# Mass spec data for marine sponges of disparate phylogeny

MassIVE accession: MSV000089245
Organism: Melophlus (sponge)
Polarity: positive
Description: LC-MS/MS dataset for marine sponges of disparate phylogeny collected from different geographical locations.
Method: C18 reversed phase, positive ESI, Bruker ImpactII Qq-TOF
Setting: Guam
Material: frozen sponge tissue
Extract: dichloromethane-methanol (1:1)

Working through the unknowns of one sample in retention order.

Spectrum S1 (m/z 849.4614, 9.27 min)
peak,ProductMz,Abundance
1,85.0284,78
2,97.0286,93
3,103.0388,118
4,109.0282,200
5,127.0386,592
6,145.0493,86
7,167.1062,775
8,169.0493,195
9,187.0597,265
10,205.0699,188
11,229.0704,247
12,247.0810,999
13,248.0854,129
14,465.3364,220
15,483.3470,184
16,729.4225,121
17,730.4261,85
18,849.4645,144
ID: Ion C45H69O15+, likely [M+H]+ of C45H68O15; structure open. Estimated probability 0.77.
Peaks: 85.0284 C4H5O2+; 97.0286 C5H5O2+; 103.0388 C4H7O3+; 109.0282 C6H5O2+; 127.0386 C6H7O3+; 145.0493 C6H9O4+; 167.1062 C10H15O2+; 169.0493 C8H9O4+; 187.0597 C8H11O5+; 205.0699 C8H13O6+; 229.0704 C10H13O6+; 247.0810 C10H15O7+; 465.3364 C31H45O3+; 483.3470 C31H47O4+; 729.4225 C41H61O11+; 849.4645 precursor

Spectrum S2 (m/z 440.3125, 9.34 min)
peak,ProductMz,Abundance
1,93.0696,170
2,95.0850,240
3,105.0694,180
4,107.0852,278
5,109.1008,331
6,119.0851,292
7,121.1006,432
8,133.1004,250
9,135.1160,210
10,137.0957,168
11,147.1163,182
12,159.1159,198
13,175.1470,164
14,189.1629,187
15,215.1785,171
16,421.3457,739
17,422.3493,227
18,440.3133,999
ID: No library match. No confident formula. Small ions: 159.1159 C12H15+, 147.1163 C11H15+, 137.0957 C9H13O+, 135.1160 C10H15+, 133.1004 C10H13+, 121.1006 C9H13+, 119.0851 C9H11+, 109.1008 C8H13+, 107.0852 C8H11+, 105.0694 C8H9+, 95.0850 C7H11+, 93.0696 C7H9+.

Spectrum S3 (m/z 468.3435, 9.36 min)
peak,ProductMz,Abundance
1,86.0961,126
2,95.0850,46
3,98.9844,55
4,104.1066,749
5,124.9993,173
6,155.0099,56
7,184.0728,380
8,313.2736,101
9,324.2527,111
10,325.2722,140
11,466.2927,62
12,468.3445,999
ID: Probably LPC O-15:0, C23H50NO6P, as [M+H]+. Estimated probability 0.79.
Peaks: 86.0961 C5H12N+; 95.0850 C7H11+; 98.9844 H4O4P+; 104.1066 C5H14NO+; 124.9993 C2H6O4P+; 155.0099 C3H8O5P+; 184.0728 C5H15NO4P+; 313.2736 C19H37O3+; 325.2722 C20H37O3+; 468.3445 precursor

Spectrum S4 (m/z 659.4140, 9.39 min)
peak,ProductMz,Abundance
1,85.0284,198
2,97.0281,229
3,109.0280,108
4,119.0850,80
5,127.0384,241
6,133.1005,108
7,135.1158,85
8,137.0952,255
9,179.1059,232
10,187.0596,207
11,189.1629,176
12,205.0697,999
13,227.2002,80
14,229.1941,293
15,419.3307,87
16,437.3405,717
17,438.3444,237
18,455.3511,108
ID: Ion C38H59O9+, likely [M+H]+ of C38H58O9; structure open. Estimated probability 0.87.
Peaks: 85.0284 C4H5O2+; 97.0281 C5H5O2+; 109.0280 C6H5O2+; 119.0850 C9H11+; 127.0384 C6H7O3+; 133.1005 C10H13+; 135.1158 C10H15+; 137.0952 C9H13O+; 179.1059 C11H15O2+; 187.0596 C8H11O5+; 189.1629 C14H21+; 205.0697 C8H13O6+; 227.2002 C14H27O2+; 229.1941 C17H25+; 419.3307 C30H43O+; 437.3405 C30H45O2+; 455.3511 C30H47O3+

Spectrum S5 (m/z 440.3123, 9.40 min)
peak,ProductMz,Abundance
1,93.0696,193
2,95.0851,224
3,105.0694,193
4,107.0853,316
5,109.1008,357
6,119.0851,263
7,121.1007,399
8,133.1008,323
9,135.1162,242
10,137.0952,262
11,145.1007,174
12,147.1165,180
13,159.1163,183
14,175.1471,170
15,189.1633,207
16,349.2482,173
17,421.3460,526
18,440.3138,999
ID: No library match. No confident formula. Losses from the precursor: C3H9NO2 to 349.2482. Small ions: 159.1163 C12H15+, 147.1165 C11H15+, 145.1007 C11H13+, 135.1162 C10H15+, 133.1008 C10H13+, 121.1007 C9H13+, 119.0851 C9H11+, 109.1008 C8H13+, 107.0853 C8H11+, 105.0694 C8H9+, 95.0851 C7H11+, 93.0696 C7H9+.

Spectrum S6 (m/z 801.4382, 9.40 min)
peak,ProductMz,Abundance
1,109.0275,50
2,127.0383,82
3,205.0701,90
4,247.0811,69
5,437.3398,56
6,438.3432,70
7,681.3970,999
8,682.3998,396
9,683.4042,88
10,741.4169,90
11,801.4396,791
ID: Ion C42H66NaO13+, likely [M+Na]+ of C42H66O13; structure open. Estimated probability 0.85.
Peaks: 109.0275 C6H5O2+; 127.0383 C6H7O3+; 205.0701 C8H13O6+; 247.0811 C10H15O7+; 741.4169 C40H62NaO11+ loss of C2H4O2; 801.4396 precursor

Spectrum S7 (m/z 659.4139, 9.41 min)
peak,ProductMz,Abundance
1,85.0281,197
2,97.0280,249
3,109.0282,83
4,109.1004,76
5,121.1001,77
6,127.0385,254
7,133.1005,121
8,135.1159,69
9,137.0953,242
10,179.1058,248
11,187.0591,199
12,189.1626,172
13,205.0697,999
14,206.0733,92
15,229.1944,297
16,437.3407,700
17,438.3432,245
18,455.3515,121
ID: Ion C38H59O9+, likely [M+H]+ of C38H58O9; structure open. Estimated probability 0.87.
Peaks: 85.0281 C4H5O2+; 97.0280 C5H5O2+; 109.0282 C6H5O2+; 109.1004 C8H13+; 121.1001 C9H13+; 127.0385 C6H7O3+; 133.1005 C10H13+; 135.1159 C10H15+; 137.0953 C9H13O+; 179.1058 C11H15O2+; 187.0591 C8H11O5+; 189.1626 C14H21+; 205.0697 C8H13O6+; 229.1944 C17H25+; 437.3407 C30H45O2+; 455.3515 C30H47O3+

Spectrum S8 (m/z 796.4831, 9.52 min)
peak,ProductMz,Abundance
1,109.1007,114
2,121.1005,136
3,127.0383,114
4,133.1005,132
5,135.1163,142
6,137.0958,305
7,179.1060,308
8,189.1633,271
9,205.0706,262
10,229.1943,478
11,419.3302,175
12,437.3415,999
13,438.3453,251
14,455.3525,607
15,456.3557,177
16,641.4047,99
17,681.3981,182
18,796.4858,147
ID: Ion C42H70NO13+, likely [M+NH4]+ of C42H66O13; structure open. Estimated probability 0.86.
Peaks: 109.1007 C8H13+; 121.1005 C9H13+; 127.0383 C6H7O3+; 133.1005 C10H13+; 135.1163 C10H15+; 137.0958 C9H13O+; 179.1060 C11H15O2+; 189.1633 C14H21+; 205.0706 C8H13O6+; 229.1943 C17H25+; 419.3302 C30H43O+; 437.3415 C30H45O2+; 455.3525 C30H47O3+; 681.3981 C40H57O9+; 796.4858 precursor
